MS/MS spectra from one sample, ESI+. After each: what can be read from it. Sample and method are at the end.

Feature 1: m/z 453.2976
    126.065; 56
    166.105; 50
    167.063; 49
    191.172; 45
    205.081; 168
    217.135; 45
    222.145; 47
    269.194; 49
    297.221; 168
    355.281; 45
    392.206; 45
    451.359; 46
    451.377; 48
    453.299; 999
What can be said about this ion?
No confident formula. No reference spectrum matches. It comes off at 7.9 min.

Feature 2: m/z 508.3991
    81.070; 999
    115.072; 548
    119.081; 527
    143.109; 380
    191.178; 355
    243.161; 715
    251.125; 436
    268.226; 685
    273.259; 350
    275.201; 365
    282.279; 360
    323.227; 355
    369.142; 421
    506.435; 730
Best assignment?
Ion formula probably C30H54NO5+. It comes off at 8.2 min.

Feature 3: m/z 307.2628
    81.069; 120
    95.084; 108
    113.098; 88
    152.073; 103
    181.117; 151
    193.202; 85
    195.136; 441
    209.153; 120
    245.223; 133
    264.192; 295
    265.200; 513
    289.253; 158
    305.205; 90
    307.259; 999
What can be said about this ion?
Neutral losses: H2O to 289.253. No confident formula. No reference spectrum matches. It comes off at 6.7 min.

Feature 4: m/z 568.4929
    85.067; 129
    207.206; 148
    221.238; 191
    242.284; 262 "C16H36N+"
    251.128; 155 "C14H19O4+"
    266.247; 200 "C17H32NO+"
    270.239; 165
    280.267; 363
    294.243; 163 "C18H32NO2+"
    312.256; 756 "C18H34NO3+"
    533.485; 175
    550.480; 277 "C34H64NO4+"
    565.365; 205
    568.496; 999 "C34H66NO5+ precursor"
What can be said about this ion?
Ion formula probably C34H66NO5+. It comes off at 7.9 min.

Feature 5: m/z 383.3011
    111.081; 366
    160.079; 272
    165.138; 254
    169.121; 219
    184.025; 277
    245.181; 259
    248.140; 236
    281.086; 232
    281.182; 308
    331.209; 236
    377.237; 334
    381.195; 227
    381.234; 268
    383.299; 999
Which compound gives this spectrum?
Low-mass fragments fit 111.081 C7H11O+. No confident formula. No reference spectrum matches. It comes off at 4.8 min.

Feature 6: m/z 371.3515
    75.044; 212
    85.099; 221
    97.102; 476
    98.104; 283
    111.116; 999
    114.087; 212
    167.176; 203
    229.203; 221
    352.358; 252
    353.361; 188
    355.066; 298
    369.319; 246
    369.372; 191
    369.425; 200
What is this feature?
Ion formula probably C23H47O3+. It comes off at 8.3 min.

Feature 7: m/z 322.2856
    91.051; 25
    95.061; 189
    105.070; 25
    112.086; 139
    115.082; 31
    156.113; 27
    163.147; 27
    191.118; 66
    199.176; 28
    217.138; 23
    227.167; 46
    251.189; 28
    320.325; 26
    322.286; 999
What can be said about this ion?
Tentatively histamine-C14:0, CCCCCCCCCCCCCC(=O)NCCc1ncc[nH]1 or a related isomer (C19H35N3O, [M+H]+). It comes off at 5.2 min.

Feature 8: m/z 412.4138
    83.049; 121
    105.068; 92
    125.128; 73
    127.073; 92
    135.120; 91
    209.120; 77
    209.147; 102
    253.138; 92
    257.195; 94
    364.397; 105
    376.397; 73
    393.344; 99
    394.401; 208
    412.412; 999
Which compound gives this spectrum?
The ion is C26H54NO2+. It comes off at 8.1 min.

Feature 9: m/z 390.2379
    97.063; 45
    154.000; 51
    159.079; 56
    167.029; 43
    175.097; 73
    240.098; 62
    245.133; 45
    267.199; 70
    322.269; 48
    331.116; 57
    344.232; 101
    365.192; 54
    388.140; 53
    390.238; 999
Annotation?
Neutral losses: CH2O2 to 344.232. Tentative formulas, best first: C21H32N3O4+ (score 0.32, explains 57%). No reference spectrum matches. It comes off at 4.6 min.

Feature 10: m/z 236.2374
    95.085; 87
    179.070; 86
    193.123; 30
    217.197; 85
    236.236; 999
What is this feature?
Ion formula probably C16H30N+. It comes off at 4.6 min.

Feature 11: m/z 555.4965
    97.065; 92 "C6H9O+"
    177.162; 112
    219.208; 259
    237.133; 90
    237.219; 230 "C16H29O+"
    255.232; 753 "C16H31O2+"
    256.233; 264
    264.268; 517
    283.261; 999 "C18H35O2+"
    284.270; 312
    514.369; 88
    536.491; 270
    537.508; 149
    553.277; 113
Which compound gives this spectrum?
Ion C34H67O5+, likely [M+H]+ of C34H66O5; structure open. It comes off at 9.6 min.
Structure candidates for C34H66O5 [M+H]+, most likely first: 0.10 11-(11-hydroxyhexadecanoyloxy)octadecanoic acid, CCCCCCCC(CCCCCCCCCC(=O)O)OC(=O)CCCCCCCCCC(O)CCCCC; 0.90 other

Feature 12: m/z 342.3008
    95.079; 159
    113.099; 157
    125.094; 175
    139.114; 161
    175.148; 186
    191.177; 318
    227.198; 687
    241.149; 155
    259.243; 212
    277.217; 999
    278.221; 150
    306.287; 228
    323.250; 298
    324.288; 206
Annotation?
Ion formula probably C20H40NO3+. A better scan would help confirm this. Some main peaks are unassigned, so the spectrum may be mixed. It comes off at 5.1 min.

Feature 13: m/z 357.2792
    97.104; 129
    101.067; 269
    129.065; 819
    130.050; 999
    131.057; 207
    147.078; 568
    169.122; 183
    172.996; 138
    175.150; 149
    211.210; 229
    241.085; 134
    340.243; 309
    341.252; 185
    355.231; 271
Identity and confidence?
Low-mass fragments fit 130.050 C5H8NO3+. No confident formula. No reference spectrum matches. It comes off at 5.6 min.

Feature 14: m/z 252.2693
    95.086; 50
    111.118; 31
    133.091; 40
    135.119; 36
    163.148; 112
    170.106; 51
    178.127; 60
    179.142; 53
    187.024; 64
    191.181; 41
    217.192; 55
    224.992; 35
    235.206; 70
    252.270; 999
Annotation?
Low-mass fragments fit 111.118 C8H15+, 95.086 C7H11+. No confident formula. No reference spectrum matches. It comes off at 5.5 min.

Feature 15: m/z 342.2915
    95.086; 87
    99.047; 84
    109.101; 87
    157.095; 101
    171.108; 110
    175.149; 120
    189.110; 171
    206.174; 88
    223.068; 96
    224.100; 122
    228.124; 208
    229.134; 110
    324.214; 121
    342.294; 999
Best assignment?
Low-mass fragments fit 109.101 C8H13+, 95.086 C7H11+. No confident formula. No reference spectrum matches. It comes off at 4.4 min.

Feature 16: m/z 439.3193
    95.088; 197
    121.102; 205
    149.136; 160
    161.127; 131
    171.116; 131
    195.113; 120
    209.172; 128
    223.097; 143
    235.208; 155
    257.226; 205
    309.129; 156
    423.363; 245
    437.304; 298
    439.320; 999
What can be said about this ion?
Ion formula probably C29H43O3+. It comes off at 7.9 min.

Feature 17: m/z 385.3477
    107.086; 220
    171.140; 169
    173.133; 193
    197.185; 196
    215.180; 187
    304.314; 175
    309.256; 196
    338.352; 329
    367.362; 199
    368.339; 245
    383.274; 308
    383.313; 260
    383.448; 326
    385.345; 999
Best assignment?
Ion formula probably C27H45O+. A better scan would help confirm this. It comes off at 8.6 min.

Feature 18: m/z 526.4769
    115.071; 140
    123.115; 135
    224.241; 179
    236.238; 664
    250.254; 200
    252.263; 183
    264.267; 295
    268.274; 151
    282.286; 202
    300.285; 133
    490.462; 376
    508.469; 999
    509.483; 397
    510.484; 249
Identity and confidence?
Neutral losses: H2O to 508.469. No confident formula. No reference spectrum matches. It comes off at 9.0 min.

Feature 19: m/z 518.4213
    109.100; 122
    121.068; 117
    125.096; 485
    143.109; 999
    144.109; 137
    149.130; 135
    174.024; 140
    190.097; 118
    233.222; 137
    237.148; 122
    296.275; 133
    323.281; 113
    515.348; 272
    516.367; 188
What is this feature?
Ion formula probably C32H56NO4+. Some main peaks are unassigned, so the spectrum may be mixed. It comes off at 8.8 min.

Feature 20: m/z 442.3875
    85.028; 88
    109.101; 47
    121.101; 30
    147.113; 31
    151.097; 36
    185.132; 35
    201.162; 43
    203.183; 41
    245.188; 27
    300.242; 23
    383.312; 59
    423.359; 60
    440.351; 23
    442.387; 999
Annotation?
Low-mass fragments fit 85.028 C4H5O2+. No confident formula. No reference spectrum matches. It comes off at 7.2 min.

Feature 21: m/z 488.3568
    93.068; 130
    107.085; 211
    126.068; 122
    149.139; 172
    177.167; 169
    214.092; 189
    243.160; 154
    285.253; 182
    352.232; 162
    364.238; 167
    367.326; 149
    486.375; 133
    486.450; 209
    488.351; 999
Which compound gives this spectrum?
Low-mass fragments fit 149.139 C5H17N4O+. No confident formula. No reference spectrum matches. It comes off at 8.2 min.

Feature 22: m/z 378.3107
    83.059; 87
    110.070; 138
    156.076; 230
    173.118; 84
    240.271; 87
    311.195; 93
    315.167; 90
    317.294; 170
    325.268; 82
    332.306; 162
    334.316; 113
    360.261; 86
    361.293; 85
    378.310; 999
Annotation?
Neutral losses: CH2O2 to 332.306. Tentative formulas, best first: C22H40N3O2+ (score 0.15, explains 39%). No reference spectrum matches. It comes off at 5.0 min.

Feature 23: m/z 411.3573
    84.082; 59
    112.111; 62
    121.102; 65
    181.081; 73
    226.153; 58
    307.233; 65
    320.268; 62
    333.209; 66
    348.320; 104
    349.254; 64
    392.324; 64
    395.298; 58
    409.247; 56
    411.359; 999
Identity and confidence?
Low-mass fragments fit 121.102 C9H13+, 112.111 C7H14N+, 84.082 C5H10N+. No confident formula. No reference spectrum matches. It comes off at 5.9 min.

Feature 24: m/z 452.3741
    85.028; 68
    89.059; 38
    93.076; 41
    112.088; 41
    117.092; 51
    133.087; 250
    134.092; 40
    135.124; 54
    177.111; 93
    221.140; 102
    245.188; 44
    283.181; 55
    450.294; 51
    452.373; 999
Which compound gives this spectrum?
Low-mass fragments fit 117.092 C6H13O2+, 89.059 C4H9O2+. No confident formula. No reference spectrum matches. It comes off at 6.6 min.

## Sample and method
Organism or sample type: Homo sapiens
Acquired on: maXis
Preparation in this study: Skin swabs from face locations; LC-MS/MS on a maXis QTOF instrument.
Sample metadata: treatment: Colgate facial cleanser; material: facial skin swab; time: day 14, 4 hours after use
Study: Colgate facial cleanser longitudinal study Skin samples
Tags: Facial cleanser, skin, temporal
MassIVE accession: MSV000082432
